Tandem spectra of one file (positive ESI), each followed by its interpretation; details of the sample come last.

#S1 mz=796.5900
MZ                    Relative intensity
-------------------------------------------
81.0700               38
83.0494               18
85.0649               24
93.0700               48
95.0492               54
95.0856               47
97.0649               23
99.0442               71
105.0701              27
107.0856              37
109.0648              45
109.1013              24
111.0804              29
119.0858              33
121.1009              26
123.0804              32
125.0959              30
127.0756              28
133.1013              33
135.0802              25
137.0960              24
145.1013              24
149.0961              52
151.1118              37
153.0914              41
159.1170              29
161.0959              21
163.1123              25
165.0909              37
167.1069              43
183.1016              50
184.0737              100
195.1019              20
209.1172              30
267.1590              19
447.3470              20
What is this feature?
Low-mass fragments fit 163.1123 C11H15O+, 159.1170 C12H15+, 145.1013 C11H13+, 127.0756 C7H11O2+, 119.0858 C9H11+, 109.1013 C8H13+, 107.0856 C8H11+, 105.0701 C8H9+, 99.0442 C5H7O2+, 97.0649 C6H9O+, 95.0856 C7H11+, 93.0700 C7H9+, 85.0649 C5H9O+, 83.0494 C5H7O+, 81.0700 C6H9+. RT = 6.4 min

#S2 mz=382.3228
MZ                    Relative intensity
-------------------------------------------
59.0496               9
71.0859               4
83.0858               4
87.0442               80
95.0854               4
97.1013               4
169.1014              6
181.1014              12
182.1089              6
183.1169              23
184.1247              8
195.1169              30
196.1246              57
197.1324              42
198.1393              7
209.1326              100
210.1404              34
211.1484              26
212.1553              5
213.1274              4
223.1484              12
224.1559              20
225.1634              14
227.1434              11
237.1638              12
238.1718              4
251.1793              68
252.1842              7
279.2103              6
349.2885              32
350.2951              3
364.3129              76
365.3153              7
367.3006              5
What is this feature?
Precursor loses H2O to 364.3129. Low-mass fragments fit 169.1014 C13H13+, 87.0442 C4H7O2+, 59.0496 C3H7O+. RT = 6.6 min

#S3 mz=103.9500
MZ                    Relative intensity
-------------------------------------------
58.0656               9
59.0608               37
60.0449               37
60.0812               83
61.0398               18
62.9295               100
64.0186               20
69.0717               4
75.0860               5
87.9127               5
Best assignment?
Unassigned. RT = 6.8 min

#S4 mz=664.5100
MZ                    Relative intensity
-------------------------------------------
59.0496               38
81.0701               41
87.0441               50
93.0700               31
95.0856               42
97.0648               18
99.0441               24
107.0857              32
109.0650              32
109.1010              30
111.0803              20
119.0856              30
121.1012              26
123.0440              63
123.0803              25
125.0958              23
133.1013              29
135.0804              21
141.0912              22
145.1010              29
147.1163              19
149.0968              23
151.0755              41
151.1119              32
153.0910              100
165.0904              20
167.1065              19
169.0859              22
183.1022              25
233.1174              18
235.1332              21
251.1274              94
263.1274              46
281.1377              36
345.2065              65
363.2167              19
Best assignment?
Low-mass fragments fit 147.1163 C11H15+, 145.1010 C11H13+, 141.0912 C8H13O2+, 119.0856 C9H11+, 109.1010 C8H13+, 109.0650 C7H9O+, 107.0857 C8H11+, 95.0856 C7H11+, 93.0700 C7H9+, 87.0441 C4H7O2+, 81.0701 C6H9+, 59.0496 C3H7O+. RT = 6.8 min

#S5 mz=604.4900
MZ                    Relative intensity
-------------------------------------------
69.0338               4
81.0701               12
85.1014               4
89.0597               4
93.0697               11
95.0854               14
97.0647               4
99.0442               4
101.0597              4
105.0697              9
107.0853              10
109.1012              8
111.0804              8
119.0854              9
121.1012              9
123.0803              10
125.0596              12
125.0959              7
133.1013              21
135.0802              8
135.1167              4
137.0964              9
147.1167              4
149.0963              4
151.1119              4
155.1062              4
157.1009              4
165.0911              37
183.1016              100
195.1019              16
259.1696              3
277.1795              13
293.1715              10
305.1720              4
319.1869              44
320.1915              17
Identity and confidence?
Tentative formulas, best first: C32H66N3O7+ 0.22. Low-mass fragments fit 137.0964 C9H13O+, 119.0854 C9H11+, 109.1012 C8H13+, 107.0853 C8H11+, 105.0697 C8H9+, 95.0854 C7H11+, 93.0697 C7H9+, 81.0701 C6H9+. RT = 7.0 min

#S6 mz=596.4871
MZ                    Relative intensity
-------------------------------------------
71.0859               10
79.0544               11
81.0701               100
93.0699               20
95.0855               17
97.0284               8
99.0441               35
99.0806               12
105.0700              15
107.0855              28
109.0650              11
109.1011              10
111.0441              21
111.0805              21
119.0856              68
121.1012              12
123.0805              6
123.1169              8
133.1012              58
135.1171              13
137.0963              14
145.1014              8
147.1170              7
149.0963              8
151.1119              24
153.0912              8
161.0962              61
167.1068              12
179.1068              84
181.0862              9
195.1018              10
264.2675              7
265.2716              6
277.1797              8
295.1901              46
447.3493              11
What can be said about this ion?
Best ion formula, uncertain: C35H66NO6+. The call may need more than this one scan. Estimated probability 0.61. RT = 7.0 min.
Peaks: 295.1901 C17H27O4+; 277.1797 C17H25O3+; 264.2675 C18H34N+; 195.1018 C11H15O3+; 181.0862 C10H13O3+; 179.1068 C11H15O2+; 167.1068 C10H15O2+; 161.0962 C11H13O+; 147.1170 C11H15+; 145.1014 C11H13+; 137.0963 C9H13O+; 135.1171 C10H15+; 123.1169 C9H15+; 119.0856 C9H11+; 111.0805 C7H11O+; 111.0441 C6H7O2+; 109.1011 C8H13+; 109.0650 C7H9O+; 107.0855 C8H11+; 105.0700 C8H9+; 99.0806 C6H11O+; 99.0441 C5H7O2+; 97.0284 C5H5O2+; 95.0855 C7H11+; 93.0699 C7H9+; 81.0701 C6H9+; 79.0544 C6H7+; 71.0859 C5H11+

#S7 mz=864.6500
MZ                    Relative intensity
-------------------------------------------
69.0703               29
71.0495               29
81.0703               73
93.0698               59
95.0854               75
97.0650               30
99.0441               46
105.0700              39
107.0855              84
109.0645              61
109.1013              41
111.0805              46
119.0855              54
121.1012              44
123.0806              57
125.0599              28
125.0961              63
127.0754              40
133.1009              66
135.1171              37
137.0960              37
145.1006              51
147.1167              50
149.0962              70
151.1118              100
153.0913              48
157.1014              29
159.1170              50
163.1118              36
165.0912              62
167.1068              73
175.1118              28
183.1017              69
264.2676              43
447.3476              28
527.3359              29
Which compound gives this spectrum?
Low-mass fragments fit 159.1170 C12H15+, 157.1014 C12H13+, 147.1167 C11H15+, 145.1006 C11H13+, 135.1171 C10H15+, 127.0754 C7H11O2+, 125.0599 C7H9O2+, 119.0855 C9H11+, 111.0805 C7H11O+, 109.1013 C8H13+, 107.0855 C8H11+, 105.0700 C8H9+, 97.0650 C6H9O+, 95.0854 C7H11+, 93.0698 C7H9+, 81.0703 C6H9+, 71.0495 C4H7O+, 69.0703 C5H9+. RT = 7.1 min

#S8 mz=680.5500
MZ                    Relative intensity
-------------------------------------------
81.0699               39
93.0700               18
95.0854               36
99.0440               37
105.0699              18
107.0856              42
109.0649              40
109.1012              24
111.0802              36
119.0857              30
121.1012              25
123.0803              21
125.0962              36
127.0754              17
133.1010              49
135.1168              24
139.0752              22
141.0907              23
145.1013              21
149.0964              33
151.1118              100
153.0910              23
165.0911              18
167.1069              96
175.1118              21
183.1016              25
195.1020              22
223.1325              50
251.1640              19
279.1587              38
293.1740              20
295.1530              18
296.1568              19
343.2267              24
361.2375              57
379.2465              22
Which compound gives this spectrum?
Low-mass fragments fit 145.1013 C11H13+, 135.1168 C10H15+, 119.0857 C9H11+, 109.1012 C8H13+, 109.0649 C7H9O+, 107.0856 C8H11+, 105.0699 C8H9+, 95.0854 C7H11+, 93.0700 C7H9+, 81.0699 C6H9+. RT = 7.5 min

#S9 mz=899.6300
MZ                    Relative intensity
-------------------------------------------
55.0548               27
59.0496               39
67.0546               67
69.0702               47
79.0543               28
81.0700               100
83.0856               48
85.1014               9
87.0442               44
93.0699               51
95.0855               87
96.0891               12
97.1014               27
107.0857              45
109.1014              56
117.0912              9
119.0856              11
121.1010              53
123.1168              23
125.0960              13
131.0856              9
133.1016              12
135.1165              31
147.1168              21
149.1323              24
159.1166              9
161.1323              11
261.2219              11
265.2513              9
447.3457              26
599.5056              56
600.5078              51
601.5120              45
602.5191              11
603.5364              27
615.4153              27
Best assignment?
Low-mass fragments fit 161.1323 C12H17+, 159.1166 C12H15+, 149.1323 C11H17+, 147.1168 C11H15+, 135.1165 C10H15+, 131.0856 C10H11+, 123.1168 C9H15+, 119.0856 C9H11+, 117.0912 C6H13O2+, 109.1014 C8H13+, 107.0857 C8H11+, 97.1014 C7H13+, 95.0855 C7H11+, 93.0699 C7H9+, 87.0442 C4H7O2+, 85.1014 C6H13+, 83.0856 C6H11+, 81.0700 C6H9+, 79.0543 C6H7+, 69.0702 C5H9+, 67.0546 C5H7+, 59.0496 C3H7O+, 55.0548 C4H7+. RT = 7.6 min

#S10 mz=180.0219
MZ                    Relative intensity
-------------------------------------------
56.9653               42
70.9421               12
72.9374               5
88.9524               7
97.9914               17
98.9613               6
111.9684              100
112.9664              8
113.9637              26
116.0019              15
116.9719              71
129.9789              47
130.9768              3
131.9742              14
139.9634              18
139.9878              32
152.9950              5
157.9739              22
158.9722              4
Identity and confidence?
Reads as inorganic or metal-containing ion. Estimated probability 0.80. RT = 7.8 min

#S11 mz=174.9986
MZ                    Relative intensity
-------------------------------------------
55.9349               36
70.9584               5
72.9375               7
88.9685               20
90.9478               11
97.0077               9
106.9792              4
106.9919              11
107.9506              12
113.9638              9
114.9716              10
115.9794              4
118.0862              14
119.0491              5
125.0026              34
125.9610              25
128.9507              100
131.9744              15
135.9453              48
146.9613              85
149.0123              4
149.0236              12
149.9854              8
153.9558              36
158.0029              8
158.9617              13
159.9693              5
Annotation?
Reads as inorganic or metal-containing ion. Estimated probability 0.80. RT = 8.4 min

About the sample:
Source: Homo sapiens
Instrument: Q Exactive
Run details: material: oral cavity; clinical group: healthy; method: C18 positive ESI, Q Exactive; extract: ethanol-water (9:1)
Study: Amerindians UrbanizationGradient
Keywords: feces, urine, skin, urban
